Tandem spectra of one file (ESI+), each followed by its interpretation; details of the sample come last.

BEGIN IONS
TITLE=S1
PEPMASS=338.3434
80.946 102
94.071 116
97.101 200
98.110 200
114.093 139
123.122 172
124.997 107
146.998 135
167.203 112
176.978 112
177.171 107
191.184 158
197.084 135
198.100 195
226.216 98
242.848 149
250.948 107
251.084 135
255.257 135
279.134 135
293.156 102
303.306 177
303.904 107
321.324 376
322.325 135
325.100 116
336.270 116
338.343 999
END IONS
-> Precursor loses H2O + NH3 to 303.306. Tentative composition C22H44NO+. This scan alone may not settle the call. Retention 7.0 min.

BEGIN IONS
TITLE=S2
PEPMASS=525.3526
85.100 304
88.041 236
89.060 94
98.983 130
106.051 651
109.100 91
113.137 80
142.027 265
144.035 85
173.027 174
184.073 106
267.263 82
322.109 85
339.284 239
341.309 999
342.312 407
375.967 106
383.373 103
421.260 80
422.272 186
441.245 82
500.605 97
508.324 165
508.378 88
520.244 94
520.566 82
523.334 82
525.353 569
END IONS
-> Precursor loses NH3 to 508.324. Tentative formulas, best first: C28H49N2O7+ 0.63. Retention 6.6 min.

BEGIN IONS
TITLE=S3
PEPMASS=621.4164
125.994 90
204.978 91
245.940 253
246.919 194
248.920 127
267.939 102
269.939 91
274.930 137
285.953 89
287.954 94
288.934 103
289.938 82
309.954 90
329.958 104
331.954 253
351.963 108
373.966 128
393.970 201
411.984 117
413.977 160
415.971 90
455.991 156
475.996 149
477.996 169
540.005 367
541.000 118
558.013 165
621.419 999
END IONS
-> Ion formula C30H62NaO11+; adduct and structure open. Another ion of the same compound would help confirm this. Much of the strong signal is not assigned to this ion. Retention 4.9 min.

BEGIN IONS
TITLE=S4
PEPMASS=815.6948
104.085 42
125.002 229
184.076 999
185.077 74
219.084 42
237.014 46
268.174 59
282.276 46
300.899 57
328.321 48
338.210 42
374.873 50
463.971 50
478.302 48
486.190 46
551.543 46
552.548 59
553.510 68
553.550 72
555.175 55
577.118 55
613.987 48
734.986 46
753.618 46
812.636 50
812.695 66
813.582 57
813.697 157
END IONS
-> Ion C47H96N2O6P+, likely [M+H]+ of C47H95N2O6P; structure open. This scan alone may not settle the call. Retention 6.7 min.

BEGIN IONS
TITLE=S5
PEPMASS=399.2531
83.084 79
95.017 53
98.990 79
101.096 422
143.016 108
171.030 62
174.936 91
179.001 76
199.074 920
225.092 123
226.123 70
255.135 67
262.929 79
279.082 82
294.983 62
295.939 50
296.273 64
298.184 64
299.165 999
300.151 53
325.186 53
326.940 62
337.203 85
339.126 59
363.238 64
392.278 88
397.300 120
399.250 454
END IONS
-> [M+H]+ of C18H39O7P; best candidate, uncertain: Tri(butoxyethyl)phosphate, CCCCOCCOP(=O)(OCCOCCCC)OCCOCCCC. Retention 6.0 min.

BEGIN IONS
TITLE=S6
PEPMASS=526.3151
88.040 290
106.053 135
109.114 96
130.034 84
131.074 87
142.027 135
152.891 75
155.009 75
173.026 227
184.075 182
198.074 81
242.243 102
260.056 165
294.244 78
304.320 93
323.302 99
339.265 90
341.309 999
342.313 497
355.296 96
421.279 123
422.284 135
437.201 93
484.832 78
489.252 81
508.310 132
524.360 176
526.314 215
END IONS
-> Ion formula C24H49NO9P+; adduct and structure open. Retention 6.8 min.

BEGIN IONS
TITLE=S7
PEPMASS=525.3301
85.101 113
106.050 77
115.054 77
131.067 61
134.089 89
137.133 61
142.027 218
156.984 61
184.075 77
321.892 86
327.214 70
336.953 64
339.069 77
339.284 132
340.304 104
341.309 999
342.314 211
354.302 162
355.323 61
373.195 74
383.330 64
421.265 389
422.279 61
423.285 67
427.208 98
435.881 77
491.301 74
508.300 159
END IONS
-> Tentative formulas, best first: C27H49N4O2S2+ 0.29. Retention 6.7 min.

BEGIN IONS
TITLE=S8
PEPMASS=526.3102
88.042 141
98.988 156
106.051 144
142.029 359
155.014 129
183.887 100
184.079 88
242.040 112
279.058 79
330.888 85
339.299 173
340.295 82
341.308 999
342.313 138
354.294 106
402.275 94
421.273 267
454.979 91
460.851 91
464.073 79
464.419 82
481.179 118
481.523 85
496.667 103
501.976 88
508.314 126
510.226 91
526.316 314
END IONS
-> Ion formula C24H49NO9P+; adduct and structure open. This scan alone may not settle the call. Retention 6.0 min.

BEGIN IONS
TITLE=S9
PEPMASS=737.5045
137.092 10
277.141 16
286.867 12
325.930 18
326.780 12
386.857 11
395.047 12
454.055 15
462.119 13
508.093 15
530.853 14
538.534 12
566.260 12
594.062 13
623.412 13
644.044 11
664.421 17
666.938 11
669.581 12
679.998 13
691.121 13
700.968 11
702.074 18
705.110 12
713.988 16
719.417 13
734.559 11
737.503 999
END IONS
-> Tentative composition C36H74NaO13+. Another ion of the same compound would help confirm this. Retention 5.4 min.

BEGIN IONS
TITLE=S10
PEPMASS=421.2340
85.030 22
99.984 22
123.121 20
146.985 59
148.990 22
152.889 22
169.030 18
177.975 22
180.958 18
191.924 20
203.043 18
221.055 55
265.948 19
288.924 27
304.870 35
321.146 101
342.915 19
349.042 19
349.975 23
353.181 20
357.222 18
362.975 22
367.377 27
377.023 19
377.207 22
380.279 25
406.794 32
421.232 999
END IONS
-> [M+Na]+ of C18H39O7P; best candidate, uncertain: Tri(butoxyethyl)phosphate, CCCCOCCOP(=O)(OCCOCCCC)OCCOCCCC. Retention 5.9 min.

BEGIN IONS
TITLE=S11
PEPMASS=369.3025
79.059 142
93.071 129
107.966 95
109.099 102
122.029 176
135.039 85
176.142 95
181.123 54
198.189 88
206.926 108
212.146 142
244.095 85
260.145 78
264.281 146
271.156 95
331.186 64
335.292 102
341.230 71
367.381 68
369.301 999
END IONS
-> Tentative composition C22H41O4+. This scan alone may not settle the call. Retention 7.2 min.

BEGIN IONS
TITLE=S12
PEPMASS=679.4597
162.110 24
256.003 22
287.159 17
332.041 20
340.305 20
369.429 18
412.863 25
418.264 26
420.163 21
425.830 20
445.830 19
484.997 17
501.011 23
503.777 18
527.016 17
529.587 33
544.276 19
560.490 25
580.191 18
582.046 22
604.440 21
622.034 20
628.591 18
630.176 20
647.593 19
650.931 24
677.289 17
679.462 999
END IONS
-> Tentative composition C33H68NaO12+. Another ion of the same compound would help confirm this. Retention 5.2 min.

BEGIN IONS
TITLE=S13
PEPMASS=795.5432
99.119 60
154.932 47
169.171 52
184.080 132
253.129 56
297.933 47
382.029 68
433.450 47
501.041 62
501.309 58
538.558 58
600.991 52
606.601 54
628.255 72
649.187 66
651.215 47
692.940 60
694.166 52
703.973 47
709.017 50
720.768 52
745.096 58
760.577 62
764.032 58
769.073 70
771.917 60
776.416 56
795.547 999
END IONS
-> Tentative composition C39H80NaO14+. Another ion of the same compound would help confirm this. Retention 5.7 min.

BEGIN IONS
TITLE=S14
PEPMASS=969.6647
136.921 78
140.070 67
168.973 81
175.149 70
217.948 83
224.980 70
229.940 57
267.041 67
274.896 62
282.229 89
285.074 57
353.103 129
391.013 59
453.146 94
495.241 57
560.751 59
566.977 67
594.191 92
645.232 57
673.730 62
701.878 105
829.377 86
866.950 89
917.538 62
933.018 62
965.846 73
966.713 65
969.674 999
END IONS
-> Ion formula C48H98NaO17+; adduct and structure open. Another ion of the same compound would help confirm this. Retention 6.4 min.

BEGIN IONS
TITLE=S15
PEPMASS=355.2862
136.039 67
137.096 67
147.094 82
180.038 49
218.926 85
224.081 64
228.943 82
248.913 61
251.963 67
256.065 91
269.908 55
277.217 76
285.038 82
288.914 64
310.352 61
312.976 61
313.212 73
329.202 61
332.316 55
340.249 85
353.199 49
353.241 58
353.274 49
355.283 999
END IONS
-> Tentative composition C21H39O4+. This scan alone may not settle the call. Retention 6.6 min.

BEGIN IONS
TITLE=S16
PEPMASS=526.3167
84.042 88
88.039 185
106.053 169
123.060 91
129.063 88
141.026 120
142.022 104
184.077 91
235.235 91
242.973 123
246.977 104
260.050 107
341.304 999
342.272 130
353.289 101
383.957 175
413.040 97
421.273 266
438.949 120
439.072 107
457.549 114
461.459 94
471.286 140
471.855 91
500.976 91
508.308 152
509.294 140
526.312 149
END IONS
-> Precursor loses H2O to 508.308. Peaks explained: 421.273 C21H42O6P+, 341.304 C21H41O3+, 184.077 C12H10NO+, 88.039 C3H6NO2+. A weak lead: LPS 18:0, C24H48NO9P, [M+H]+. Retention 6.0 min.

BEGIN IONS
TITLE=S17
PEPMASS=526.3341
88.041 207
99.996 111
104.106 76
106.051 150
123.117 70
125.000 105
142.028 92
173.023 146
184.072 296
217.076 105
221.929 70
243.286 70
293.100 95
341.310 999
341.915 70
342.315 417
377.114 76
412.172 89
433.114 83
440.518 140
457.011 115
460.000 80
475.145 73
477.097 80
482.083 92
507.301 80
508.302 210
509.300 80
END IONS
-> Unassigned. Retention 5.9 min.

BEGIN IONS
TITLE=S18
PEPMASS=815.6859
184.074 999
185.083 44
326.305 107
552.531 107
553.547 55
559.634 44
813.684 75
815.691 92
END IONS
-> A weak lead: SM 42:2;O2, C47H93N2O6P, [M+H]+. What was isolated is the M+2 isotope of that ion. Retention 7.0 min.

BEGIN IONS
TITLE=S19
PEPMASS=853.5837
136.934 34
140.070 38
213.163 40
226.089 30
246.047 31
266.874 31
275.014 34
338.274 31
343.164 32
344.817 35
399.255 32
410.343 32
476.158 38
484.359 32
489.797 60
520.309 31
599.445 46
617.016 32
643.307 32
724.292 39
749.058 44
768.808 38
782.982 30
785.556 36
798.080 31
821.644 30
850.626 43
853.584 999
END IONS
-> Ion formula C42H86NaO15+; adduct and structure open. Another ion of the same compound would help confirm this. Retention 5.9 min.

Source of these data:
Acquired on: impact
Run type: blank
Method: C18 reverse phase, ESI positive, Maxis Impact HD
Study: Malawi Legume Study
Tags: Stool, metabolomics
Repository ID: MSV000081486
